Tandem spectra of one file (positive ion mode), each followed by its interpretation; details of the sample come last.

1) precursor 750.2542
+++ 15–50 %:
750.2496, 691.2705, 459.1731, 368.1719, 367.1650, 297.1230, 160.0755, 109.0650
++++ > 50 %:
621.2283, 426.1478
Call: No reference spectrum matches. No confident formula. Precursor loses C12H20O10 to 426.1478. Fragments with one fitting formula: 160.0755 C10H10NO+, 109.0650 C7H9O+. tR 329 s.

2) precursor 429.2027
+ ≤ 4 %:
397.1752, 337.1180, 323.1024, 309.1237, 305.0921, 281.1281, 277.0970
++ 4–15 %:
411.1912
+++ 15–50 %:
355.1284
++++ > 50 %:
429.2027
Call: Ion formula probably C23H29N2O6+. A better scan would help confirm this. tR 335 s.
Candidates for C23H28N2O6 [M+H]+, with the chance of each: 7% COC(=O)C1=COC(C)C2CN3CC(O)c4c([nH]c5cc(OC)c(OC)cc45)C3CC12 (in silico); 4% Carapanaubine, COC(=O)C1=COC(C)C2CN3CCC4(C(=O)Nc5cc(OC)c(OC)cc54)C3CC12; 89% none of these
Peak assignments: m/z 281.1281 C17H17N2O2+; m/z 309.1237 C18H17N2O3+; m/z 355.1284 C19H19N2O5+; m/z 397.1752 C22H25N2O5+; m/z 411.1912 C23H27N2O5+; m/z 429.2027 C23H29N2O6+ precursor

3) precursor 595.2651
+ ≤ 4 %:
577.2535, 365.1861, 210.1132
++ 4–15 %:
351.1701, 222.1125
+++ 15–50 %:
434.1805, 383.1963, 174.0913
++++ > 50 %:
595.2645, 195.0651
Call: Tentatively COC(=O)C1C(O)C(OC(=O)c2cc(OC)c(OC)c(OC)c2)CC2CN3CCc4c([nH]c5cc(OC)ccc45)C3CC21 or a related isomer (C32H38N2O9, [M+H]+). tR 336 s.
Candidates for C32H38N2O9 [M+H]+, with the chance of each: 28% COC(=O)C1C(O)C(OC(=O)c2cc(OC)c(OC)c(OC)c2)CC2CN3CCc4c([nH]c5cc(OC)ccc45)C3CC21; 3% COC(=O)C1C2CC3c4[nH]c5cc(OC)ccc5c4CCN3CC2CC(O)C1OC(=O)c1cc(OC)c(OC)c(OC)c1; 69% none of these
Peak assignments: m/z 174.0913 C11H12NO+; m/z 195.0651 C10H11O4+; m/z 210.1132 C11H16NO3+; m/z 222.1125 C12H16NO3+; m/z 351.1701 C21H23N2O3+; m/z 365.1861 C22H25N2O3+; m/z 383.1963 C22H27N2O4+; m/z 434.1805 C22H28NO8+; m/z 577.2535 C32H37N2O8+; m/z 595.2645 C32H39N2O9+ precursor

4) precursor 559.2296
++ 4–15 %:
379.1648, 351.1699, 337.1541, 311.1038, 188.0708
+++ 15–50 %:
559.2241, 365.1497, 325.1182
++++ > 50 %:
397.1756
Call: Likely formula C28H34N2O10 ([M+H]+, ion C28H35N2O10+). tR 345 s.
Peak assignments: m/z 188.0708 C11H10NO2+; m/z 311.1038 C17H15N2O4+; m/z 325.1182 C18H17N2O4+; m/z 337.1541 C20H21N2O3+; m/z 351.1699 C21H23N2O3+; m/z 365.1497 C21H21N2O4+; m/z 379.1648 C22H23N2O4+; m/z 397.1756 C22H25N2O5+; m/z 559.2241 C28H35N2O10+ precursor

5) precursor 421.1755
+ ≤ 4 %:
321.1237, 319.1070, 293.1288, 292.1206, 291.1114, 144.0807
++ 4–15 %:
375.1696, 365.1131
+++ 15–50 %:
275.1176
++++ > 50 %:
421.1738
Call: Likely formula C24H24N2O5 ([M+H]+, ion C24H25N2O5+). Class: Camptothecins. tR 348 s.
Peak assignments: m/z 144.0807 C10H10N+; m/z 275.1176 C18H15N2O+; m/z 293.1288 C18H17N2O2+; m/z 319.1070 C19H15N2O3+; m/z 321.1237 C19H17N2O3+; m/z 365.1131 C20H17N2O5+; m/z 375.1696 C23H23N2O3+; m/z 421.1738 C24H25N2O5+ precursor

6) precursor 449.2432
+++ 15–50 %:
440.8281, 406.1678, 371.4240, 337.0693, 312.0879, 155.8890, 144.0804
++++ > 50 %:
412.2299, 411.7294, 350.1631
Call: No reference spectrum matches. No confident formula. Fragments with one fitting formula: 144.0804 C10H10N+. tR 350 s.

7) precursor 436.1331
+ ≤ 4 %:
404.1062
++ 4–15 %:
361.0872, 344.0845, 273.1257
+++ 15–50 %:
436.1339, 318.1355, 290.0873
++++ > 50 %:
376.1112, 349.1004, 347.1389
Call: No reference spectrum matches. Formula candidates: C23H22N3O4S+ 0.26. Precursor loses C2H4O2 to 376.1112. tR 354 s.

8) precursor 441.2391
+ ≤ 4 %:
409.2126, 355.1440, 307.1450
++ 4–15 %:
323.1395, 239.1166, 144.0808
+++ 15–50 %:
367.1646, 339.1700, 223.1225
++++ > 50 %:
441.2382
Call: Ion formula probably C25H33N2O5+. tR 362 s.
Peak assignments: m/z 144.0808 C10H10N+; m/z 223.1225 C15H15N2+; m/z 307.1450 C19H19N2O2+; m/z 323.1395 C19H19N2O3+; m/z 339.1700 C20H23N2O3+; m/z 367.1646 C21H23N2O4+; m/z 409.2126 C24H29N2O4+; m/z 441.2382 C25H33N2O5+ precursor

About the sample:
Organism: Phyla scaberrima
MS platform: Orbitrap Fusion
Study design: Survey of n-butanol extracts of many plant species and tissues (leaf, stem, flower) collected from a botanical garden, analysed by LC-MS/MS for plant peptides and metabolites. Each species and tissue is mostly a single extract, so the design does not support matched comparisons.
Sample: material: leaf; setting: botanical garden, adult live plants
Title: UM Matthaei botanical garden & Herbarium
Keywords: Plant peptides
